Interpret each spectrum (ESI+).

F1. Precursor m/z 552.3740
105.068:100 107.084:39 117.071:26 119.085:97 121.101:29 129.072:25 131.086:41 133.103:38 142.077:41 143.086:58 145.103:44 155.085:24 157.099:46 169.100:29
By mass alone: 143.086 C11H11+, 131.086 C10H11+, 121.101 C9H13+, 119.085 C9H11+. No formula scored well. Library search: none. Retention time: 8.1 min.

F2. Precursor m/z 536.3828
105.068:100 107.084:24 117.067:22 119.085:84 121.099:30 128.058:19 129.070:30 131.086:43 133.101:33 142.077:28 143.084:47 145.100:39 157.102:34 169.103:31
By mass alone: 157.102 C12H13+, 133.101 C10H13+, 131.086 C10H11+, 119.085 C9H11+. No formula scored well. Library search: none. Retention time: 8.0 min.

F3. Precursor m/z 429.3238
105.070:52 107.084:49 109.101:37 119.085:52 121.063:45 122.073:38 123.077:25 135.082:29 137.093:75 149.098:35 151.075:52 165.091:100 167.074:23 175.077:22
By mass alone: 135.082 C9H11O+, 119.085 C9H11+, 105.070 C8H9+. No formula scored well. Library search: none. Retention time: 7.0 min.

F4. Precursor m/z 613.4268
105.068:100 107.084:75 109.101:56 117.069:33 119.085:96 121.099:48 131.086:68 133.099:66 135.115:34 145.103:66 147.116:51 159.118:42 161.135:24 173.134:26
By mass alone: 173.134 C13H17+, 131.086 C10H11+, 119.085 C9H11+. No formula scored well. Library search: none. Retention time: 6.6 min.

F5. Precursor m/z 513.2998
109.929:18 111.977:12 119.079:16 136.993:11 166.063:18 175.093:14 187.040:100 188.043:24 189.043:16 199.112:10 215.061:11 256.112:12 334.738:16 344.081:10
No formula scored well. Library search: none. Retention time: 6.7 min.

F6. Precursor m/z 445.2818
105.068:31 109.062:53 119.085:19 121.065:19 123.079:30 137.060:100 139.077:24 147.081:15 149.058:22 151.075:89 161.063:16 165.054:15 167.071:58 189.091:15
By mass alone: 119.085 C9H11+. No formula scored well. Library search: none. Retention time: 6.7 min.

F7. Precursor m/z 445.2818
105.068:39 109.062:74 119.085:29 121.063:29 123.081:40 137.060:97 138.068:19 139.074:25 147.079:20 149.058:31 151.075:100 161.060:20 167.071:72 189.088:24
By mass alone: 123.081 C8H11O+, 119.085 C9H11+. No formula scored well. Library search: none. Retention time: 6.7 min.

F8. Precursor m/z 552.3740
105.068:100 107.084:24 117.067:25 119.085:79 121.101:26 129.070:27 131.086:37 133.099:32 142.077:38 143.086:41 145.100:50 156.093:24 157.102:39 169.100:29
By mass alone: 157.102 C12H13+, 143.086 C11H11+, 131.086 C10H11+, 121.101 C9H13+, 119.085 C9H11+. No formula scored well. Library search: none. Retention time: 8.0 min.

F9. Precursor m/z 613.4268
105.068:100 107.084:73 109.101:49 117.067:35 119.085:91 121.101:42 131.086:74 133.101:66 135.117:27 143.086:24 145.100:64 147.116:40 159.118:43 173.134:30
By mass alone: 173.134 C13H17+, 133.101 C10H13+, 131.086 C10H11+, 121.101 C9H13+, 119.085 C9H11+. Tentative formulas, best first: C32H62NaO9+ 0.09. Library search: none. Retention time: 6.5 min.

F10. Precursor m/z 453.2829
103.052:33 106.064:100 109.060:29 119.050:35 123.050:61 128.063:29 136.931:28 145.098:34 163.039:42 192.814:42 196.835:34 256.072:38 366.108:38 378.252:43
Mass differences fit C2H5NO2 to 378.252. No formula scored well. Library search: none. Retention time: 7.1 min.

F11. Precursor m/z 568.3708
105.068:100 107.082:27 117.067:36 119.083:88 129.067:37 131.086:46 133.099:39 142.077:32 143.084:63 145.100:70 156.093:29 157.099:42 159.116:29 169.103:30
By mass alone: 131.086 C10H11+. No formula scored well. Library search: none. Retention time: 6.9 min.

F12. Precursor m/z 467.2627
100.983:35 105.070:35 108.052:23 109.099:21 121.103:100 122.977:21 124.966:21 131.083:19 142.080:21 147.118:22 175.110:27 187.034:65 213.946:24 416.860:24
By mass alone: 105.070 C8H9+. No formula scored well. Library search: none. Retention time: 6.6 min.

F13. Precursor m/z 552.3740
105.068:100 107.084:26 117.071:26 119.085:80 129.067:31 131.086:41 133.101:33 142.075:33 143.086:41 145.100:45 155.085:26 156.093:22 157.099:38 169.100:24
By mass alone: 143.086 C11H11+, 133.101 C10H13+, 131.086 C10H11+, 119.085 C9H11+. No formula scored well. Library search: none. Retention time: 7.9 min.

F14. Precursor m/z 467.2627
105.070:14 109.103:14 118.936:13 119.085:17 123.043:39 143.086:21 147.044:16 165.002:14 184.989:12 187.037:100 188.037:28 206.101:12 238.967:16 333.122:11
Tentative composition C25H39O8+. Retention time: 6.6 min.

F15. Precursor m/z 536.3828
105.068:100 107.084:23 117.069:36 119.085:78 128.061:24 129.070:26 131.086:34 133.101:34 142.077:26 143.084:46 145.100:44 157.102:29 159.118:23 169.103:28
By mass alone: 157.102 C12H13+, 133.101 C10H13+, 131.086 C10H11+, 119.085 C9H11+. No formula scored well. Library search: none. Retention time: 8.0 min.

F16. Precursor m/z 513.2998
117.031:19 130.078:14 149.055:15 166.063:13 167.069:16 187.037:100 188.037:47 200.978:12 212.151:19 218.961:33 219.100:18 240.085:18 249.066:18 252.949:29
No formula scored well. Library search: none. Retention time: 6.8 min.

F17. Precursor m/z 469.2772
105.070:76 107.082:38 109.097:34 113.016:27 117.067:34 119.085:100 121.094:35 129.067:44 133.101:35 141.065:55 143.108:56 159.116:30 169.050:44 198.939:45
By mass alone: 133.101 C10H13+, 119.085 C9H11+, 105.070 C8H9+. No formula scored well. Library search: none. Retention time: 6.5 min.

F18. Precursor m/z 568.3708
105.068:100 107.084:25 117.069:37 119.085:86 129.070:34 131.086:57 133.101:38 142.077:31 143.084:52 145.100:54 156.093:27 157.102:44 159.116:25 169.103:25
By mass alone: 157.102 C12H13+, 133.101 C10H13+, 131.086 C10H11+, 119.085 C9H11+. No formula scored well. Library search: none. Retention time: 6.9 min.

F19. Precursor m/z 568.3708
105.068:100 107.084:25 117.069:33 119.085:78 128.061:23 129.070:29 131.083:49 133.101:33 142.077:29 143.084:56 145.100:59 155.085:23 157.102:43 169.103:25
By mass alone: 157.102 C12H13+, 133.101 C10H13+, 119.085 C9H11+. No formula scored well. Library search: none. Retention time: 6.9 min.

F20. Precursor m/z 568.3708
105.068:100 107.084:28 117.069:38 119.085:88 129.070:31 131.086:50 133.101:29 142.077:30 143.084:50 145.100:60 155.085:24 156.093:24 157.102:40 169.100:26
By mass alone: 157.102 C12H13+, 133.101 C10H13+, 131.086 C10H11+, 119.085 C9H11+. No formula scored well. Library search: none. Retention time: 6.8 min.

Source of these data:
Species: Tasmannia piperita
Acquired on: Xevo G2 XS Tof
Preparation in this study: Plant extract analysed by UPLC-QTOF (Xevo G2 XS) in data-dependent acquisition mode.
Material: plant extract
Title: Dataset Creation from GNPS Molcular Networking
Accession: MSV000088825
